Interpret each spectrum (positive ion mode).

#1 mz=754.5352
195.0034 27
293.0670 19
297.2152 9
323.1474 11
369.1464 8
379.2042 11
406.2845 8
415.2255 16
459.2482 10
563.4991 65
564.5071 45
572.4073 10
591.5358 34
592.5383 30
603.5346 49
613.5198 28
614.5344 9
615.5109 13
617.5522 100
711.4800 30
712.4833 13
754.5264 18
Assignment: Probably PE 35:1, C40H78NO8P, as [M+Na]+. This ion alone may not settle the call. Elutes at 10.6 min.
Peak assignments: m/z 754.5264 C40H78NNaO8P+ precursor | m/z 591.5358 C38H71O4+ | m/z 572.4073 C31H59NO6P+ | m/z 563.4991 C34H68NaO4+ | m/z 415.2255 C21H36O6P+ | m/z 195.0034 C3H9NaO6P+

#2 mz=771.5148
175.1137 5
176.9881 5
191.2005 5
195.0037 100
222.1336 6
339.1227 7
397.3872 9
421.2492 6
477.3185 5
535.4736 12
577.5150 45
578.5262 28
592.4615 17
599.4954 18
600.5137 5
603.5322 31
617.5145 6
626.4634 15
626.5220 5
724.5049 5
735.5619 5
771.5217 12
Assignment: Tentative composition C40H77NaO10P+. Elutes at 10.6 min.
Peak assignments: m/z 771.5217 C40H77NaO10P+ precursor | m/z 617.5145 C39H69O5+ | m/z 577.5150 C35H70NaO4+ | m/z 535.4736 C34H63O4+ | m/z 477.3185 C26H46NaO6+ | m/z 195.0037 C3H9NaO6P+

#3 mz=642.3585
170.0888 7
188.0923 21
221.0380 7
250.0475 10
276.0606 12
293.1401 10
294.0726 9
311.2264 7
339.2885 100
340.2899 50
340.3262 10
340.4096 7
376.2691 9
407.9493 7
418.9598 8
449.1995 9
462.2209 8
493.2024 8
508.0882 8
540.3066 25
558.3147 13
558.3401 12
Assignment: Ranked ion formulas (unconfirmed): C27H58NNaO12P+, score 0.09. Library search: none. Elutes at 6.5 min.

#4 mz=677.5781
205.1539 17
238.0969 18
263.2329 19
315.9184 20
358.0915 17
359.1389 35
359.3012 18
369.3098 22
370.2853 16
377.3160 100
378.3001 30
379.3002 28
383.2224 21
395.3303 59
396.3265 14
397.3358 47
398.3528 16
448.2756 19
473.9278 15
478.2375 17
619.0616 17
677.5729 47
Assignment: Tentative composition C41H77N2O5+. A better scan would help confirm this. Elutes at 7.4 min.

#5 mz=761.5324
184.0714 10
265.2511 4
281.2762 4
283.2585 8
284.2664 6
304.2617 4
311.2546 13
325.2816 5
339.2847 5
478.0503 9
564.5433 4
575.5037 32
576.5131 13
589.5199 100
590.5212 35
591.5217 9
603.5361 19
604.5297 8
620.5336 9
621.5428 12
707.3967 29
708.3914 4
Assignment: C41H78O10P+; most likely C41H77O10P as [M+H]+. No structure assigned. Class: Glycerophospholipids. Elutes at 8.0 min.
Peak assignments: m/z 621.5428 C39H73O5+ | m/z 603.5361 C39H71O4+ | m/z 589.5199 C38H69O4+ | m/z 576.5131 C37H68O4+• | m/z 575.5037 C37H67O4+ | m/z 265.2511 C18H33O+

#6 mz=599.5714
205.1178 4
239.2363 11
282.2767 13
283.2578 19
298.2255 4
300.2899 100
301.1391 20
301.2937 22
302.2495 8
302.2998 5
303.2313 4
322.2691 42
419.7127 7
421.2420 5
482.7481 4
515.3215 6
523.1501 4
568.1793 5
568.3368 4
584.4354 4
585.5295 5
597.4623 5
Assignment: Tentative composition C36H75N2O4+. Elutes at 7.5 min.

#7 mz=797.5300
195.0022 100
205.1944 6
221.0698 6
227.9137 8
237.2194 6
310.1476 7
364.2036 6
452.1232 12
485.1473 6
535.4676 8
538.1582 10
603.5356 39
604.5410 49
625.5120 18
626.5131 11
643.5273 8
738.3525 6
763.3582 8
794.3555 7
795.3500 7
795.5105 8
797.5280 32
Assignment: C42H79NaO10P+; most likely C42H79O10P as [M+Na]+. No structure assigned. Elutes at 10.4 min.
Peak assignments: m/z 797.5280 C42H79NaO10P+ precursor | m/z 603.5356 C39H71O4+ | m/z 535.4676 C32H64NaO4+ | m/z 237.2194 C14H30NaO+ | m/z 205.1944 C15H25+ | m/z 195.0022 C3H9NaO6P+

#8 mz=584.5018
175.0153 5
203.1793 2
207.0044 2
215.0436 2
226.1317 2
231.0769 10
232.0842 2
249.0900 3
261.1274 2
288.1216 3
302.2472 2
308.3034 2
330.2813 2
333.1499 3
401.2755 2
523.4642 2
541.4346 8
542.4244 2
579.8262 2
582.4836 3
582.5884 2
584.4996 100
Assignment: Tentative composition C36H67NNaO3+. This ion alone may not settle the call. Elutes at 11.3 min.

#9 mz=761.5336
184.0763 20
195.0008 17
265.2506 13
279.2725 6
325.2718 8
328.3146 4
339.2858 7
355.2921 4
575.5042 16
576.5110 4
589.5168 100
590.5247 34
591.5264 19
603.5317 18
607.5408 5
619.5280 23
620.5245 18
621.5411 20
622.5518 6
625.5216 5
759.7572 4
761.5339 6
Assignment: Tentative composition C41H78O10P+. Elutes at 8.8 min.
Peak assignments: m/z 761.5339 C41H78O10P+ precursor | m/z 619.5280 C39H71O5+ | m/z 603.5317 C39H71O4+ | m/z 590.5247 C38H70O4+• | m/z 589.5168 C38H69O4+ | m/z 575.5042 C37H67O4+ | m/z 325.2718 C20H37O3+

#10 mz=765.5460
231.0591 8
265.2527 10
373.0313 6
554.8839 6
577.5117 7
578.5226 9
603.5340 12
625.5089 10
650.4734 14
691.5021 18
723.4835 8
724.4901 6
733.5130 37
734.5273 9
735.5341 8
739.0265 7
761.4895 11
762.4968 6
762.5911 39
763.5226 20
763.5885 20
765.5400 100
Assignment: Mass differences fit CH2O to 735.5341. Formula: undetermined. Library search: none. Elutes at 11.7 min.

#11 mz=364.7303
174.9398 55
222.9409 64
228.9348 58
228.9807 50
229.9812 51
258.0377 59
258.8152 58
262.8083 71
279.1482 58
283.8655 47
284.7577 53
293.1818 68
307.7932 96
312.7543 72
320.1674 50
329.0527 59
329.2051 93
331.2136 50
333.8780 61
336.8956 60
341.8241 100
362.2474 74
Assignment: Likely inorganic or metal-containing ion. Elutes at 12.2 min.

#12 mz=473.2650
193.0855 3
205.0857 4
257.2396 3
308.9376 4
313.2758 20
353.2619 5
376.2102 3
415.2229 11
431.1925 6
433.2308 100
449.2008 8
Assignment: Ranked ion formulas (unconfirmed): C26H37N2O6+, score 0.10. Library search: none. Elutes at 6.5 min.

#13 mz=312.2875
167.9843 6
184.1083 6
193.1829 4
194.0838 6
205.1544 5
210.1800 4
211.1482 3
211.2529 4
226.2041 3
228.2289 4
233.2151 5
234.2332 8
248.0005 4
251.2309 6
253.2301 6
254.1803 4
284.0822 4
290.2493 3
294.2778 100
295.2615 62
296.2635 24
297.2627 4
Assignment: Tentative composition C19H38NO2+. A better scan would help confirm this. Elutes at 7.4 min.
Peak assignments: m/z 295.2615 C19H35O2+ (loss of NH3) | m/z 294.2778 C19H36NO+ (loss of H2O)

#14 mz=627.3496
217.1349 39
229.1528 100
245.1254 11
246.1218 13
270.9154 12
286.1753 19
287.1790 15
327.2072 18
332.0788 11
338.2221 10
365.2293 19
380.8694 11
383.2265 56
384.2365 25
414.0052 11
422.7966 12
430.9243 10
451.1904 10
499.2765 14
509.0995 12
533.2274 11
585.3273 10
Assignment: C32H47N6O7+; most likely C32H46N6O7 as [M+H]+. No structure assigned. Elutes at 3.7 min.
Chance of each structure for C32H46N6O7 [M+H]+: Isoleucine, L-prolyl-phenylalanyl-prolylglycyl-prolyl-, CCC(C)C(NC(=O)C1CCCN1C(=O)CNC(=O)C1CCCN1C(=O)C(Cc1ccccc1)NC(=O)C1CCCN1)C(=O)O: 38% | other: 62%
Peak assignments: m/z 585.3273 C31H45N4O7+ (loss of CH2N2) | m/z 499.2765 C26H37N5O5+• | m/z 338.2221 C21H28N3O+ | m/z 327.2072 C20H27N2O2+ | m/z 287.1790 C22H23+ | m/z 286.1753 C13H24N3O4+

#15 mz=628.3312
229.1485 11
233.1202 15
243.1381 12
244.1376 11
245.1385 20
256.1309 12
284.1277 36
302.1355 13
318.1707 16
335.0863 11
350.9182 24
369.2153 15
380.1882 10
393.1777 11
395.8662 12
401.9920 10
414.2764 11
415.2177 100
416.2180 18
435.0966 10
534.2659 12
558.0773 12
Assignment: Ranked ion formulas (unconfirmed): C31H50NO12+, score 0.22. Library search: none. Elutes at 2.9 min.

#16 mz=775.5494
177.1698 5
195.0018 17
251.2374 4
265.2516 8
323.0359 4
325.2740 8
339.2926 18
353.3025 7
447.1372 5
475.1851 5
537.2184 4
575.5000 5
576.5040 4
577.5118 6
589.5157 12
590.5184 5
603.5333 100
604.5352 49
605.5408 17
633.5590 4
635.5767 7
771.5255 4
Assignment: C42H80O10P+; most likely C42H79O10P as [M+H]+. No structure assigned. Class: Glycerophospholipids. Elutes at 12.2 min.
Peak assignments: m/z 603.5333 C39H71O4+ | m/z 589.5157 C38H69O4+ | m/z 325.2740 C20H37O3+ | m/z 265.2516 C18H33O+

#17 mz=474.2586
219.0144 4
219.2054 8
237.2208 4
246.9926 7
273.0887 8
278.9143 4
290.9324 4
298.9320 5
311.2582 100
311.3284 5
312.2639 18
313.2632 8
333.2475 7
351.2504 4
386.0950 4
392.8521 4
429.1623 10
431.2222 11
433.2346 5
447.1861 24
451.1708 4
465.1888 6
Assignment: A weak lead: LPE 16:1, C21H42NO7P, [M+Na]+. Elutes at 6.0 min.
Peak assignments: m/z 433.2346 C21H38O7P+ (loss of H4NNa) | m/z 351.2504 C19H36NaO4+ | m/z 311.2582 C19H35O3+ | m/z 237.2208 C16H29O+

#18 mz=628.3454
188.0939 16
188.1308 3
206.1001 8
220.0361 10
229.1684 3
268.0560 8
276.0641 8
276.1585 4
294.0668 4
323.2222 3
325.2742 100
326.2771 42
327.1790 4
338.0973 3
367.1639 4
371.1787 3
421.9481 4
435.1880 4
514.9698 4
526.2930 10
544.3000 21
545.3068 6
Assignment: Tentative composition C28H55NO12P+. Class: Glycerophospholipids. Elutes at 6.2 min.
Peak assignments: m/z 545.3068 C24H50O11P+ (loss of C4H5NO) | m/z 526.2930 C27H45NO7P+ | m/z 325.2742 C20H37O3+ | m/z 276.1585 C16H22NO3+ | m/z 220.0361 C7H11NO5P+

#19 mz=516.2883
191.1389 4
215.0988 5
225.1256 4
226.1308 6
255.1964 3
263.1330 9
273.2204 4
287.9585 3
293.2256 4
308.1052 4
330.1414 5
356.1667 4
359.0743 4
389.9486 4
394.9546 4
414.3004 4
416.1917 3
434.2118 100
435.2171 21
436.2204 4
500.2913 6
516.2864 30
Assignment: Ranked ion formulas (unconfirmed): C28H42N3O4S+, score 0.13. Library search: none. Elutes at 8.0 min.

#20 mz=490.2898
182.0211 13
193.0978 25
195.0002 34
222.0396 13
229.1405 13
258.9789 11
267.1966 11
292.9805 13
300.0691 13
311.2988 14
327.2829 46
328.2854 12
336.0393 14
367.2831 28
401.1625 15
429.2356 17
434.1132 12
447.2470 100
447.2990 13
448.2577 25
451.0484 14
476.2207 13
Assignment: Probably LPE 17:0, C22H46NO7P, as [M+Na]+. Elutes at 6.8 min.

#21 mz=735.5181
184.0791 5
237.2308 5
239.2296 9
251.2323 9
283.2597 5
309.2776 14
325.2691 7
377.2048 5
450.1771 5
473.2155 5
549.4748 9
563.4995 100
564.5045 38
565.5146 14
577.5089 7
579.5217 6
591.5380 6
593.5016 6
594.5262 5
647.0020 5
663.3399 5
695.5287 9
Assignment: Composition C39H76O10P+; not identified further. Elutes at 7.6 min.

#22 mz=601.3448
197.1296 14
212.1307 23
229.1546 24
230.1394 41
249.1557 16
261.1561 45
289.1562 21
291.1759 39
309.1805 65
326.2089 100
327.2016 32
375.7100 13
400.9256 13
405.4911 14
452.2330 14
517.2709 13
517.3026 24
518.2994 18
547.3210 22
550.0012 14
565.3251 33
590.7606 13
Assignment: Mass differences fit 2 H2O to 565.3251. Formula: undetermined. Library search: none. Elutes at 3.2 min.

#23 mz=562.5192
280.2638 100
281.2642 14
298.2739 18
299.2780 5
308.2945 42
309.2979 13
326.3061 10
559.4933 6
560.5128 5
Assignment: Tentative composition C36H68NO3+. Elutes at 11.3 min.
Peak assignments: m/z 326.3061 C20H40NO2+ | m/z 308.2945 C20H38NO+ | m/z 298.2739 C18H36NO2+ | m/z 280.2638 C18H34NO+

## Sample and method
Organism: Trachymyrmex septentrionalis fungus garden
MS platform: maXis
Extract: dichloromethane/methanol
Material: fungus garden
Method: C18 reversed phase, ESI, maXis Q-TOF
Title: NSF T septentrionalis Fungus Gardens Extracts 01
